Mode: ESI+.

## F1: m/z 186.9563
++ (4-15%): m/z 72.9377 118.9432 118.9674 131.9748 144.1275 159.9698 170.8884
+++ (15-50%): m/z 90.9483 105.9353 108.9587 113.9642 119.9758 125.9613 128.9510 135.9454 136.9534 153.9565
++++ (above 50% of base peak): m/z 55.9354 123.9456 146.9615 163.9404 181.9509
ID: Reads as inorganic or metal-containing ion. RT 3.3 min.

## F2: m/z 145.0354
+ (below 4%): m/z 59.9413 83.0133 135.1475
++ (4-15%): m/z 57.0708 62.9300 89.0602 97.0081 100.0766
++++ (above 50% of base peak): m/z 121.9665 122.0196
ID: No confident match or formula. RT 3.3 min.

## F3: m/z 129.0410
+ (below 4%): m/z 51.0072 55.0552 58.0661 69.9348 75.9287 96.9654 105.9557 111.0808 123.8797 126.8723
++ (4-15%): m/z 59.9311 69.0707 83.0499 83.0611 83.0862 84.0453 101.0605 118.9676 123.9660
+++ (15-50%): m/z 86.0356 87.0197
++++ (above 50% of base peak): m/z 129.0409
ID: [M+H]+ of C3H4N4O2; a weak lead is Terbuthylazine-TP MT24 (LM1), Nc1nc(O)nc(O)n1 or something close to it. RT 3.3 min.

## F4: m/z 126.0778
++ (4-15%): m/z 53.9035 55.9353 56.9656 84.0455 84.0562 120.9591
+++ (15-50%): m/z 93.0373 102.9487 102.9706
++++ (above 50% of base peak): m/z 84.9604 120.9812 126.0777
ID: Best ion formula, uncertain: C4H8N5+. Some main peaks are unassigned, so the spectrum may be mixed. RT 3.4 min.

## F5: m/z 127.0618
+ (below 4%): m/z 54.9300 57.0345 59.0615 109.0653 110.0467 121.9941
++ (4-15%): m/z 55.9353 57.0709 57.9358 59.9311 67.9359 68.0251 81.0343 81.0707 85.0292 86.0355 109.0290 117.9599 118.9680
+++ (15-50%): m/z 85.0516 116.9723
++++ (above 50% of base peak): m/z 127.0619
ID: Best ion formula, uncertain: C4H7N4O+. RT 3.4 min.

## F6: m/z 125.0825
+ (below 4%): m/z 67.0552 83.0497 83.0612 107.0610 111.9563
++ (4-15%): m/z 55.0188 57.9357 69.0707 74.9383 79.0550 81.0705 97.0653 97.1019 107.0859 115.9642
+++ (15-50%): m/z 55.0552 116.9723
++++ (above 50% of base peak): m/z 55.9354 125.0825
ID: Low-mass fragments fit 81.0705 C6H9+, 79.0550 C6H7+, 69.0707 C5H9+. RT 3.4 min.

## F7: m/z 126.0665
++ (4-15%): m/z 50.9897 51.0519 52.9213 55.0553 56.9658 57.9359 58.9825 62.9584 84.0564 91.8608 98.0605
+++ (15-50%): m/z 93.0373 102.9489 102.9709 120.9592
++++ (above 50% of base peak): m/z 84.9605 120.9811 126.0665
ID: Neutral losses: C2H2O to 84.0564. Low-mass fragments fit 98.0605 C5H8NO+, 84.0564 C3H6N3+. RT 3.4 min.

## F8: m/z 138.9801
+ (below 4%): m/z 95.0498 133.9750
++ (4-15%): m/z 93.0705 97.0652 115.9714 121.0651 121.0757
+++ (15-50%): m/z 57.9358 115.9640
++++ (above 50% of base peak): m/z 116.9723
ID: Reads as inorganic or metal-containing ion. RT 3.4 min.

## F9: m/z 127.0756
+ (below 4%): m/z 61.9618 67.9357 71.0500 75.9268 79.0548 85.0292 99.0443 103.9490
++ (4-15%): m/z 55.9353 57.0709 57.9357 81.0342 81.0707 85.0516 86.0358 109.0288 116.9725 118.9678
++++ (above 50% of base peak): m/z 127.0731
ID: Neutral losses: C2H4 to 99.0443, C3H6 to 85.0292, CH2O2 to 81.0707, C2H6O to 81.0342. Low-mass fragments fit 99.0443 C5H7O2+, 85.0292 C4H5O2+, 81.0707 C6H9+, 81.0342 C5H5O+, 79.0548 C6H7+, 71.0500 C4H7O+. RT 3.5 min.

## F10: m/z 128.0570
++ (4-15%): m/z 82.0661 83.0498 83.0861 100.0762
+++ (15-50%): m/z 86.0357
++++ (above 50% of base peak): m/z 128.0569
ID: Likely formula C3H5N5O ([M+H]+, ion C3H6N5O+). RT 3.5 min.

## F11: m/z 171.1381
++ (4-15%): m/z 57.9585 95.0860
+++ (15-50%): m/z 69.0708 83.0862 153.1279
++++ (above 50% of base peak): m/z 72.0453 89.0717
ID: Likely formula C10H18O2 ([M+H]+, ion C10H19O2+). RT 3.6 min.

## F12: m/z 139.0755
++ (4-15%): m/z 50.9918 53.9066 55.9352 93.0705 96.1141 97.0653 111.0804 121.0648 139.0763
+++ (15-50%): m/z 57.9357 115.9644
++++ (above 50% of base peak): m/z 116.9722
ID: Composition C8H11O2+; not identified further. This ion alone may not settle the call. Some main peaks are unassigned, so the spectrum may be mixed. RT 3.6 min.

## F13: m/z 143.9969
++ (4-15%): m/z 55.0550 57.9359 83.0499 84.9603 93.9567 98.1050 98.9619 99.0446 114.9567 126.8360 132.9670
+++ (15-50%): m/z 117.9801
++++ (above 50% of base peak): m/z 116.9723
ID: Reads as inorganic or metal-containing ion. RT 3.6 min.

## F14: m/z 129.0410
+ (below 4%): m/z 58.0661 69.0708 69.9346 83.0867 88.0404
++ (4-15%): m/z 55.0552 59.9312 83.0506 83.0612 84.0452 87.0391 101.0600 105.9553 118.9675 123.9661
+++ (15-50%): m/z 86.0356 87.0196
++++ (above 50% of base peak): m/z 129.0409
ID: [M+H]+ of C3H4N4O2; a weak lead is Terbuthylazine-TP MT24 (LM1), Nc1nc(O)nc(O)n1 or something close to it. RT 3.8 min.

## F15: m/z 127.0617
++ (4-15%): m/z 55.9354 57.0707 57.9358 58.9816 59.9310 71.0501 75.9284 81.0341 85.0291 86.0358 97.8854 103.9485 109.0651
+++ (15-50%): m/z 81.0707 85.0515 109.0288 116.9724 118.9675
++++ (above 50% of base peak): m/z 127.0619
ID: Best ion formula, uncertain: C4H7N4O+. RT 3.8 min.

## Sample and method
Acquired on: Q Exactive
Run type: pooled QC
Method: iterative inclusion list acquisition
Study: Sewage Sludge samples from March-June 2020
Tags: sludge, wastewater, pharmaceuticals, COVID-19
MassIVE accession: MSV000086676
